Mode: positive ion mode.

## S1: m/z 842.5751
DOMINANT, > 50 %: 842.576 [precursor]
MAJOR, 15–50 %: 219.174 [C15H23O+], 801.549 [C48H73N4O6+]
MINOR, 4–15 %: 59.063, 784.521 [C48H70N3O6+]
Result: Best ion formula, uncertain: C50H76N5O6+. This ion alone may not settle the call. (p = 0.84). tR 336 s.

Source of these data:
Organism or sample type: Homo sapiens
Material: plasma
Study: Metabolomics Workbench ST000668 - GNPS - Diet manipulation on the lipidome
